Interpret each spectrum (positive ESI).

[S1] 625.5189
339.2892 (100) = C21H39O3+
625.5182 (100) = C41H69O4+ (precursor)
95.0856 (25) = C7H11+
121.1012 (20) = C9H13+
265.2532 (19) = C18H33O+
203.1790 (17) = C15H23+
109.1013 (16) = C8H13+
119.0855 (16) = C9H11+
135.1169 (14) = C10H15+
91.0544 (14) = C7H7+
Call: Likely formula C41H70O5 ([M+H-H2O]+, ion C41H69O4+). (p = 0.73). RT 2658 s.

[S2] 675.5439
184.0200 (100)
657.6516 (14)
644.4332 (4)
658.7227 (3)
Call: Tentative composition C37H76N2O6P+. A better scan would help confirm this. RT 2660 s.

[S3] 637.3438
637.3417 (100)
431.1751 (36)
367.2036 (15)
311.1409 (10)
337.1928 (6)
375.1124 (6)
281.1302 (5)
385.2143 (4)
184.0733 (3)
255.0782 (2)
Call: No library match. Candidate ion formulas, none certain: C34H55O7P2+ (98% of fragment height). RT 2663 s.

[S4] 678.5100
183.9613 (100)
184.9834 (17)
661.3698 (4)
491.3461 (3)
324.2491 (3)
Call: Tentative composition C36H73NO8P+. A better scan would help confirm this. Much of the strong signal is not assigned to this ion. RT 2664 s.

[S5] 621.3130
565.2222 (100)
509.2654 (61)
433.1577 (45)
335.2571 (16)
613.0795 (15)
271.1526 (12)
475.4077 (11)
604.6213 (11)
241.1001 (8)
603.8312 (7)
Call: Composition C33H51O7P2+; not identified further. A better scan would help confirm this. RT 2665 s.

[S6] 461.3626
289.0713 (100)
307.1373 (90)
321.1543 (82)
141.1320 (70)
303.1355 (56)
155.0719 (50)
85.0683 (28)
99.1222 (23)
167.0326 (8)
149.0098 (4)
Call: Tentative composition C29H49O4+. Another ion of the same compound would help confirm this. Much of the strong signal is not assigned to this ion. RT 2667 s.

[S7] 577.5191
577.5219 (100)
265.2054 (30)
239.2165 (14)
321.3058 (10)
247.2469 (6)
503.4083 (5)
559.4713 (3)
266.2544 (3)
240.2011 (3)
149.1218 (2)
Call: Composition C37H69O4+; not identified further. A better scan would help confirm this. RT 2674 s.

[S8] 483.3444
483.3441 (100) = C29H48NaO4+ (precursor)
343.1875 (11) = C19H28NaO4+ loss of C10H20
329.1716 (10) = C18H26NaO4+ loss of C11H22
171.0050 (4)
189.0159 (1) = C8H6NaO4+
383.6824 (1)
Call: Tentatively 2-O-(8-methylnonyl) 1-O-undecyl benzene-1,2-dicarboxylate, CCCCCCCCCCCOC(=O)c1ccccc1C(=O)OCCCCCCCC(C)C or a related isomer (C29H48O4, [M+Na]+). Class: Benzene and substituted derivatives. (p = 0.52). RT 2675 s.
Possible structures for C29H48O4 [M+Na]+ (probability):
  1-O-decyl 2-O-undecyl benzene-1,2-dicarboxylate, CCCCCCCCCCCOC(=O)c1ccccc1C(=O)OCCCCCCCCCC: 0.27
  1-O-decyl 2-O-(9-methyldecyl) benzene-1,2-dicarboxylate, CCCCCCCCCCOC(=O)c1ccccc1C(=O)OCCCCCCCCC(C)C: 0.10
  CC(C)CCCCCCCCOC(=O)c1ccccc1C(=O)OCCCCCCCC(C)C: 0.07
  2-O-(8-methylnonyl) 1-O-undecyl benzene-1,2-dicarboxylate, CCCCCCCCCCCOC(=O)c1ccccc1C(=O)OCCCCCCCC(C)C: 0.05
  none of these: 0.51

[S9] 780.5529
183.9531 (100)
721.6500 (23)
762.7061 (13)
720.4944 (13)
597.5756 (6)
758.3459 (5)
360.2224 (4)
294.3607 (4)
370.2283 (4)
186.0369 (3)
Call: Tentative composition C44H79NO8P+. Much of the strong signal is not assigned to this ion. RT 2676 s.

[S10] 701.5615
183.9919 (100) = C7H5O4P+•
683.5504 (12) = C39H76N2O5P+ loss of H2O
642.5289 (3)
Call: Likely formula C39H77N2O6P ([M+H]+, ion C39H78N2O6P+). A better scan would help confirm this. (p = 0.73). RT 2678 s.

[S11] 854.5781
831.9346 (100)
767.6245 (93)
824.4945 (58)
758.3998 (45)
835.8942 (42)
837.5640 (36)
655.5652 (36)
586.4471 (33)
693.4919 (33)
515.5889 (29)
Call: Tentative composition C43H85NO13P+. Another ion of the same compound would help confirm this. RT 2679 s.

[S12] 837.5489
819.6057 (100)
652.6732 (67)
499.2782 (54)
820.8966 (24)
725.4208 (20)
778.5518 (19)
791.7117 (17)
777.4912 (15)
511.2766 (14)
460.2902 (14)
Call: Composition C43H82O13P+; not identified further. Another ion of the same compound would help confirm this. RT 2686 s.

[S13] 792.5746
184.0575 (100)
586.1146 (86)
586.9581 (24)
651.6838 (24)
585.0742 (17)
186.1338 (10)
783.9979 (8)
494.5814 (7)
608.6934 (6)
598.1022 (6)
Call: Tentative composition C42H83NO10P+. RT 2689 s.

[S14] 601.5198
313.2732 (100) = C19H37O3+
601.5178 (100) = C39H69O4+ (precursor)
95.0856 (85) = C7H11+
109.1012 (54) = C8H13+
121.1011 (51) = C9H13+
93.0699 (42) = C7H9+
123.1168 (34) = C9H15+
107.0856 (33) = C8H11+
135.1168 (33) = C10H15+
97.1013 (21) = C7H13+
Call: Tentative composition C39H69O4+. RT 2690 s.

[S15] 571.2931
459.1665 (100) = C19H34NaO7P2+ loss of C8H16
403.1036 (25) = C15H26NaO7P2+ loss of C12H24
515.2288 (10) = C23H42NaO7P2+ loss of C4H8
458.1723 (7)
347.0414 (2)
402.1091 (2)
Call: [M+Na]+ of C27H50O7P2; best candidate, uncertain: Belfosdil, CCCCOP(=O)(CC(CCOc1ccccc1)CP(=O)(OCCCC)OCCCC)OCCCC. Class: Organic phosphonic acids and derivatives. (p = 0.57). RT 2691 s.
Possible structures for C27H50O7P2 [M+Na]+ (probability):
  Belfosdil, CCCCOP(=O)(CC(CCOc1ccccc1)CP(=O)(OCCCC)OCCCC)OCCCC: 0.57
  none of these: 0.43

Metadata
Source: Homo sapiens
MS platform: LTQ Orbitrap Velos
This injection: extract: MPLEx chloroform/methanol, organic phase (lipids); treatment: pandemic H1N1 influenza virus (Cal04); material: cultured lung cells, lipid extract; method: lipidomics LC-MS/MS, positive mode, C18 column, LTQ Orbitrap Velos; strain: Calu-3; time: 12 h
Data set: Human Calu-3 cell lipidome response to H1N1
Tags: omics, lipidomics, H7N9
Repository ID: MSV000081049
